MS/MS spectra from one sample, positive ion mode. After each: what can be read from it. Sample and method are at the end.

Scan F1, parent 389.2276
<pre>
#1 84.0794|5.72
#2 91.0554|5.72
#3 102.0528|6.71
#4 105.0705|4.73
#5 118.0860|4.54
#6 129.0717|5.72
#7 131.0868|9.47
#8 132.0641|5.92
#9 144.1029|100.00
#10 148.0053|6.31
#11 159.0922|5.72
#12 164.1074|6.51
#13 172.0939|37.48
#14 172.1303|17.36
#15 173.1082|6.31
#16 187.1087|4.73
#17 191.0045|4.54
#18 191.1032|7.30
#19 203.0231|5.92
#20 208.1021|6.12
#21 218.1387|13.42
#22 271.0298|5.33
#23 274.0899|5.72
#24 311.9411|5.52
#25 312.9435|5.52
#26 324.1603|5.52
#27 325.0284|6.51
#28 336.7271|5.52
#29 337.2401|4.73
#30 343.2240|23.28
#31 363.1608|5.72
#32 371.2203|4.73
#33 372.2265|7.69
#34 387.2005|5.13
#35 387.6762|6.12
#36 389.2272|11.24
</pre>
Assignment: Best ion formula, uncertain: C18H33N2O7+. This scan alone may not settle the call. RT = 238 s

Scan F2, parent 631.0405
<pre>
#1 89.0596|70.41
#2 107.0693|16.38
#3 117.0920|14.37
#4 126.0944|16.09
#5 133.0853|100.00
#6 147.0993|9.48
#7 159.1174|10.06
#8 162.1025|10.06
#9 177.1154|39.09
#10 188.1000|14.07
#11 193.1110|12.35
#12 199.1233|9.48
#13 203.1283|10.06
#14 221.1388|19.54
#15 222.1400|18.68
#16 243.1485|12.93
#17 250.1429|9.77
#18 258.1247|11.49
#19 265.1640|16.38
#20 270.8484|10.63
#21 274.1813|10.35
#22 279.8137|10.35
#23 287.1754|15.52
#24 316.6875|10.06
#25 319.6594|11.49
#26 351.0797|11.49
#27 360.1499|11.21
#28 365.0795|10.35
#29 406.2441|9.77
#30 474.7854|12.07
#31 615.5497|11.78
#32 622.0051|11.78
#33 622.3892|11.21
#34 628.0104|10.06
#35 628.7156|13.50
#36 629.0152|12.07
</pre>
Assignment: Low-mass fragments fit 107.0693 C4H11O3+, 89.0596 C4H9O2+. RT = 241 s

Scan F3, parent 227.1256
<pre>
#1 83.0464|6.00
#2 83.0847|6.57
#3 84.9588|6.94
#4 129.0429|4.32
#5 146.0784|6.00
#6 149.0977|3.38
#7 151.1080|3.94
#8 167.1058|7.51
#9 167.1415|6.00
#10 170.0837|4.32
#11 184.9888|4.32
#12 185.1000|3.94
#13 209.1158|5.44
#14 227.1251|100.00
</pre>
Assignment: Best ion formula, uncertain: C10H20NaO4+. RT = 244 s

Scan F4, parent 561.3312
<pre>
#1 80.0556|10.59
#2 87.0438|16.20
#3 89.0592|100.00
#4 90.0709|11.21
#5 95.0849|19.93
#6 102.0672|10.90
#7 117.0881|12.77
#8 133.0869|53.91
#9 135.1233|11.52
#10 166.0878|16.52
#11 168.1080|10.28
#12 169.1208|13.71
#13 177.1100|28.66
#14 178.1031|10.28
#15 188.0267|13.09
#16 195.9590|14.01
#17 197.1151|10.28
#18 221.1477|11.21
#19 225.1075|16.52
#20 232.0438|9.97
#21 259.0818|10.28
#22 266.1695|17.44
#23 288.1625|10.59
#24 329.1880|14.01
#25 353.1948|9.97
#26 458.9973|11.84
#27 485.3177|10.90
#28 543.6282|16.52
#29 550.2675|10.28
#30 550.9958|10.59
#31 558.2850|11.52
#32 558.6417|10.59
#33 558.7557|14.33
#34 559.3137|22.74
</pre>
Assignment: Low-mass fragments fit 95.0849 C7H11+, 89.0592 C4H9O2+, 87.0438 C4H7O2+. RT = 248 s

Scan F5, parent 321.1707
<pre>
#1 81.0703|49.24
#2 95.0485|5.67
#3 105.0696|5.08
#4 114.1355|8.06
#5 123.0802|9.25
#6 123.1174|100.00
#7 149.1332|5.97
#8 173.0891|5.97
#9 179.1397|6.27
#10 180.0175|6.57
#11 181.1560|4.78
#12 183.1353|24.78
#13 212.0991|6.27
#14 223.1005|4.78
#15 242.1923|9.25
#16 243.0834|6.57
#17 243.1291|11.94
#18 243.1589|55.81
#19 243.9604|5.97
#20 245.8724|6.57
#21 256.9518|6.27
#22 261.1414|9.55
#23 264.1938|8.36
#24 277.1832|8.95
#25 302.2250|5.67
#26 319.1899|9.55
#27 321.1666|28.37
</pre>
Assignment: Low-mass fragments fit 123.0802 C8H11O+, 105.0696 C8H9+, 81.0703 C6H9+. RT = 306 s

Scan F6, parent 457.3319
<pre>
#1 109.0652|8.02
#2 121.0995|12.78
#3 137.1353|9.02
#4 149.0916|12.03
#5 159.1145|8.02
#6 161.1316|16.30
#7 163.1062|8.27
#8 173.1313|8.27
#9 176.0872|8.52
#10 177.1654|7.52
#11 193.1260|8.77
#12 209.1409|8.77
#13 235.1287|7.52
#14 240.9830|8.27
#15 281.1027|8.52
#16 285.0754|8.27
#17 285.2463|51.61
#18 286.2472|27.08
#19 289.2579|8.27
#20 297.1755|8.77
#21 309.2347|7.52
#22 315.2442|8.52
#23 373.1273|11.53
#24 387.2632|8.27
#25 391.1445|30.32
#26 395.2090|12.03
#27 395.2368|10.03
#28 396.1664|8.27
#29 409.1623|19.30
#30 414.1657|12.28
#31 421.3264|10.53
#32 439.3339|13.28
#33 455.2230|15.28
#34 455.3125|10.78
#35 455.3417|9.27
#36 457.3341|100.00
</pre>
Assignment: Low-mass fragments fit 173.1313 C13H17+, 163.1062 C6H15N2O3+, 161.1316 C12H17+, 109.0652 C7H9O+. RT = 309 s

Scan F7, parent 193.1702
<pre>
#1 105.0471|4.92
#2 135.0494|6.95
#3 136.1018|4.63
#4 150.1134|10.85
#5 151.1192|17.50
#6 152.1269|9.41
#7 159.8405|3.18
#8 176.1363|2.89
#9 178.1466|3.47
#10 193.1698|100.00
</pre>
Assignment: Best ion formula, uncertain: C12H21N2+. RT = 323 s

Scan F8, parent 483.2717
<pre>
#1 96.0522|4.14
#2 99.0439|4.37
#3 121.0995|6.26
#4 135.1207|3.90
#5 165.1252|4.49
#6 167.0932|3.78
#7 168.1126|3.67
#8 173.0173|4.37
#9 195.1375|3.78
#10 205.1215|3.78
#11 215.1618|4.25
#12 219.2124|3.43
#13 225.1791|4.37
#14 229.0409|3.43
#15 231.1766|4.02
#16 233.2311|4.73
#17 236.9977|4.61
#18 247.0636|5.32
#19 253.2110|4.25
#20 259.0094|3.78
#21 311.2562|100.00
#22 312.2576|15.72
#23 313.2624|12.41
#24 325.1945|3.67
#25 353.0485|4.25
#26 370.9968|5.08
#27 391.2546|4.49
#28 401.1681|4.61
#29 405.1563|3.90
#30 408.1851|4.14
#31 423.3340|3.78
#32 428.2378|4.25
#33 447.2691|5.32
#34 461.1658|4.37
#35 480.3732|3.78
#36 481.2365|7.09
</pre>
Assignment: C22H44O9P+; most likely C22H43O9P as [M+H]+. No structure assigned. This scan alone may not settle the call. RT = 324 s.
Peak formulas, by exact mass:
  311.2562: C19H35O3+
  99.0439: C5H7O2+

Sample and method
Organism: Homo sapiens
MS platform: maXis
Study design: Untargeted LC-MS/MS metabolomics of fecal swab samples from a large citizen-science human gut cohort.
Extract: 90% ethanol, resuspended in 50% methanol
Material: feces
Clinical group: healthy
Data set: AmericanGut3K dataset
MassIVE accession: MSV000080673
